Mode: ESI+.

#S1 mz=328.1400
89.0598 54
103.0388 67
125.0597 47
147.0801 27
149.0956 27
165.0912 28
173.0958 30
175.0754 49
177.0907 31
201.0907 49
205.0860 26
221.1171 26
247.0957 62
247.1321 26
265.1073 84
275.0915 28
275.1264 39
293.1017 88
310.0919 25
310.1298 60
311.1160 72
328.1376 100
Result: Tentative composition C15H22NO7+. Elutes at 186 s.
Annotated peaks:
- 328.1376: C15H22NO7+ precursor
- 310.1298: C15H20NO6+ (H2O lost)
- 293.1017: C15H17O6+ (H2O + NH3 lost)
- 275.0915: C15H15O5+ (2 H2O + NH3 lost)
- 265.1073: C14H17O5+ (CH5NO2 lost)
- 247.0957: C14H15O4+ (CH7NO3 lost)
- 221.1171: C13H17O3+
- 205.0860: C12H13O3+
- 201.0907: C13H13O2+
- 177.0907: C11H13O2+
- 175.0754: C11H11O2+
- 173.0958: C12H13O+
- 165.0912: C10H13O2+
- 149.0956: C10H13O+
- 147.0801: C10H11O+
- 125.0597: C7H9O2+
- 103.0388: C4H7O3+
- 89.0598: C4H9O2+

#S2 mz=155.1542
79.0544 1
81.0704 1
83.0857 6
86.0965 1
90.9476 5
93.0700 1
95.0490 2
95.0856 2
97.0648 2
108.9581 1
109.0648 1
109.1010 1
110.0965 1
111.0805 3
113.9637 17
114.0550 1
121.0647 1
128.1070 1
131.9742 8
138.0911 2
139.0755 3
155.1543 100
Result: By mass alone: 110.0965 C7H12N+, 95.0856 C7H11+, 83.0857 C6H11+. Elutes at 187 s.

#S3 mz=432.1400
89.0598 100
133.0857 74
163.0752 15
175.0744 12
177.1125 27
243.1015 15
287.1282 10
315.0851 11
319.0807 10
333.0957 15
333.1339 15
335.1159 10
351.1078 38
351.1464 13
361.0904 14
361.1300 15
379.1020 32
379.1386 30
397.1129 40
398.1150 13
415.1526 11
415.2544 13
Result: By mass alone: 89.0598 C4H9O2+. Commonly read as 89.0598 (polyethylene glycol unit), though other structures fit. Elutes at 187 s.

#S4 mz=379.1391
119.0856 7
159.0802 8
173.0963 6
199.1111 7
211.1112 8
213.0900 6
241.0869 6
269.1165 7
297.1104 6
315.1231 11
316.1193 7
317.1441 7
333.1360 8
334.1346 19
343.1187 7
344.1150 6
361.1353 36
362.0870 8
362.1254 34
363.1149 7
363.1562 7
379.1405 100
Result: Neutral losses: 2 H2O to 343.1187, CH2O2 + H2O to 315.1231. By mass alone: 119.0856 C9H11+. Elutes at 187 s.

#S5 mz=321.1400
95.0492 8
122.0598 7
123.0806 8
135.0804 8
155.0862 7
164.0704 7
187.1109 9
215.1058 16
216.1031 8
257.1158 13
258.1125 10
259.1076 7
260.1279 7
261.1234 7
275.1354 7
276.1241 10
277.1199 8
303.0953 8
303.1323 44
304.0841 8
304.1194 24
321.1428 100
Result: Neutral losses: CH2O2 to 275.1354. By mass alone: 155.0862 C12H11+. Elutes at 187 s.

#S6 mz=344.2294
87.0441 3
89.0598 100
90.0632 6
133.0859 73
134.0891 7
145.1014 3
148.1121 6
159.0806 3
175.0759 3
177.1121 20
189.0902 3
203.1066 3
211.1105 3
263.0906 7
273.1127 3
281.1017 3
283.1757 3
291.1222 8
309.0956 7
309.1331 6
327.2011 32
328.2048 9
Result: [M+NH4]+ of C14H30O8; probably heptaethylene glycol, OCCOCCOCCOCCOCCOCCOCCO or a near isomer. Elutes at 188 s.
Annotated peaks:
- 327.2011: C14H31O8+ (NH3 lost)
- 177.1121: C8H17O4+
- 133.0859: C6H13O3+
- 89.0598: C4H9O2+
Chance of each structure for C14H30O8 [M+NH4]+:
- heptaethylene glycol, OCCOCCOCCOCCOCCOCCOCCO: 14%
- something else: 86%

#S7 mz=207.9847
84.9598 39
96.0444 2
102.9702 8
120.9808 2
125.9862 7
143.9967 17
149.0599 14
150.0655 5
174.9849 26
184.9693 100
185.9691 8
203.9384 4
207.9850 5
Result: Reads as inorganic or metal-containing ion. Elutes at 190 s.

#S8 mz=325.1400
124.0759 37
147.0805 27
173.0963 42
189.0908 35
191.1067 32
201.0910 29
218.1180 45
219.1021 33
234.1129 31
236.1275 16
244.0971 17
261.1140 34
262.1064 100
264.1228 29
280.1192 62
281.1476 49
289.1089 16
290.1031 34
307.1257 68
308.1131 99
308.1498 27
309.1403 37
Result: Probably not a sample metabolite as such: calcium adduct ion, CaC12H26N2O4Na+. Elutes at 190 s.

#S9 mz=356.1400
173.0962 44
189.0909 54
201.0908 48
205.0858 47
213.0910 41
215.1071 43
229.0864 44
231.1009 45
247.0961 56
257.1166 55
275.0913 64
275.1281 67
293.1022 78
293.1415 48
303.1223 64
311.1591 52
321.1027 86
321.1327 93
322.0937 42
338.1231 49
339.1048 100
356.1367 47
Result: Neutral losses: H2O + NH3 to 321.1027. Elutes at 191 s.

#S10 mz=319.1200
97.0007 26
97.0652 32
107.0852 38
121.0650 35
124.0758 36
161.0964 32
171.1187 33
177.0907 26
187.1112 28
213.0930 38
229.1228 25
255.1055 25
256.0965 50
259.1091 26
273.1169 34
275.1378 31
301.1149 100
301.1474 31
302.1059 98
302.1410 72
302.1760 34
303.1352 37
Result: Neutral losses: CH2O2 + H2O to 255.1055. By mass alone: 107.0852 C8H11+, 97.0652 C6H9O+. Elutes at 192 s.

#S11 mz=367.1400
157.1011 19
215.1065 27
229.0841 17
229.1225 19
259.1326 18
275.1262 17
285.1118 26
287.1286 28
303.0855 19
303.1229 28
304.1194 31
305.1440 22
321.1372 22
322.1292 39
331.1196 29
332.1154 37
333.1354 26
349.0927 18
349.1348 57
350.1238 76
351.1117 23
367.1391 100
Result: Probably not a sample metabolite as such: calcium adduct ion, CaC15H28O6Na+. Elutes at 192 s.

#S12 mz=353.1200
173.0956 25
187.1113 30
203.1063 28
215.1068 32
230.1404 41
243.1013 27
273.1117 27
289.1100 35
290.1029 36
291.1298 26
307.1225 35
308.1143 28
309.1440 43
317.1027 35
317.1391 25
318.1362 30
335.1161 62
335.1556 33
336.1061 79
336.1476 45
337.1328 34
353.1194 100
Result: Not annotated. Elutes at 194 s.

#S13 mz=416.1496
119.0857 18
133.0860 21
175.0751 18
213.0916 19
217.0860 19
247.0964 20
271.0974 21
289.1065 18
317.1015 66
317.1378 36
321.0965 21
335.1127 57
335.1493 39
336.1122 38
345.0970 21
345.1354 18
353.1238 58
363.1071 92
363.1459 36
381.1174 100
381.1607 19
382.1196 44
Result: By mass alone: 119.0857 C9H11+. Elutes at 194 s.

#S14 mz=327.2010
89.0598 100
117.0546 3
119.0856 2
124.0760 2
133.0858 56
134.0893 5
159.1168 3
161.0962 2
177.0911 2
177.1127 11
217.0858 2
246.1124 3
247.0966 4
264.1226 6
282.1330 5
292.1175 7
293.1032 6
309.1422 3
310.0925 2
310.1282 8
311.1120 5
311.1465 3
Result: Tentatively heptaethylene glycol, OCCOCCOCCOCCOCCOCCOCCO or a related isomer (C14H30O8, [M+H]+). Elutes at 197 s.
Annotated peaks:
- 177.1127: C8H17O4+
- 133.0858: C6H13O3+
- 89.0598: C4H9O2+
Chance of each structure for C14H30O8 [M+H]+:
- heptaethylene glycol, OCCOCCOCCOCCOCCOCCOCCO: 13%
- something else: 87%

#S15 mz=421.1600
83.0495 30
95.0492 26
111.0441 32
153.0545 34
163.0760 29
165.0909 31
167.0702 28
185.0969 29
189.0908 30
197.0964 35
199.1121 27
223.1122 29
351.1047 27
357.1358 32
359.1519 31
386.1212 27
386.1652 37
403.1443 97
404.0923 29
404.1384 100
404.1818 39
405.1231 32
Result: By mass alone: 83.0495 C5H7O+. Elutes at 199 s.

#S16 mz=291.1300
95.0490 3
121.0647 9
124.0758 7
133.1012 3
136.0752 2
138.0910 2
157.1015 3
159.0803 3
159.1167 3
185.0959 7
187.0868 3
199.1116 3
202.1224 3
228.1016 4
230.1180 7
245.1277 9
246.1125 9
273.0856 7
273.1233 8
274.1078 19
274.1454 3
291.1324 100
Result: By mass alone: 133.1012 C10H13+. Elutes at 199 s.

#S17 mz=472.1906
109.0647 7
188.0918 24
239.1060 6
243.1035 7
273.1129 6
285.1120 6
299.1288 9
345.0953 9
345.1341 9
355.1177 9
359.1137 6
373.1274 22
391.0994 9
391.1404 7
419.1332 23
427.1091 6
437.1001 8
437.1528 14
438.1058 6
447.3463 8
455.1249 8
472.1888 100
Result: Neutral losses: H2O + NH3 to 437.1528. Elutes at 199 s.

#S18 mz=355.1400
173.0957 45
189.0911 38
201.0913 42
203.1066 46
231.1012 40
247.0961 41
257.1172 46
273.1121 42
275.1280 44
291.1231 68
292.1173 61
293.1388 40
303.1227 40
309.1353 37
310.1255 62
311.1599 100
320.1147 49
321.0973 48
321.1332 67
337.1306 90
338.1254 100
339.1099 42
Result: Reads as metal adduct ion. Elutes at 200 s.

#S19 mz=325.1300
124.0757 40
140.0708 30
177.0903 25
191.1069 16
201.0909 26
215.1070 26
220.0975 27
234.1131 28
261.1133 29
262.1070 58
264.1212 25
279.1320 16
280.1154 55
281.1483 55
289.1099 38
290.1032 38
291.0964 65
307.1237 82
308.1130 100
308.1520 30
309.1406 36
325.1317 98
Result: Probably not a sample metabolite as such: calcium adduct ion, CaC13H26O5Na+. Elutes at 200 s.

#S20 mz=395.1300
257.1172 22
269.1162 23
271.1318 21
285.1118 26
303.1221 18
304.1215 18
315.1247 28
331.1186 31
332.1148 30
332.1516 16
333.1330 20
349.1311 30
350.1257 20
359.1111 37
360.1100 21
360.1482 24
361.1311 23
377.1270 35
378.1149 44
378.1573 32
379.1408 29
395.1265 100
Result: Reads as metal adduct ion. This scan alone may not settle the call. Elutes at 203 s.

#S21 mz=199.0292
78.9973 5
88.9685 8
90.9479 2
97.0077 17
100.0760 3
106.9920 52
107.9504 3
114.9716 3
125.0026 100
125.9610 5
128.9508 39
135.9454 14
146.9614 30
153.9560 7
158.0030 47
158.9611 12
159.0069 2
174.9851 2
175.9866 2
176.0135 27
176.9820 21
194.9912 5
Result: Reads as inorganic or metal-containing ion. This scan alone may not settle the call. Elutes at 204 s.

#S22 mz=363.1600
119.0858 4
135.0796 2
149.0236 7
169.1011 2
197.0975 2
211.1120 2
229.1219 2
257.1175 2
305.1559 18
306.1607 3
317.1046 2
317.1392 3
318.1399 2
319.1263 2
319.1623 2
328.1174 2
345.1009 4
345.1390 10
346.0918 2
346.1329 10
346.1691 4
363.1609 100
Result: Neutral losses: NH3 to 346.1329, CH3NO to 318.1399. By mass alone: 169.1011 C13H13+, 119.0858 C9H11+. Elutes at 204 s.

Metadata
Source given for the study: environmental samples
Mass spectrometer: Q Exactive
Study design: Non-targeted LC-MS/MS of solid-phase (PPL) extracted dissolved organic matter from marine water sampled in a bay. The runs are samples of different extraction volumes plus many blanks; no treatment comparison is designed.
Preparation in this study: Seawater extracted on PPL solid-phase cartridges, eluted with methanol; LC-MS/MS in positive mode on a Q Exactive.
Method: positive mode
Material: seawater dissolved organic matter
Extract: PPL solid-phase extraction
Study: Marine DOM Hawaii K-Bay Survey
Repository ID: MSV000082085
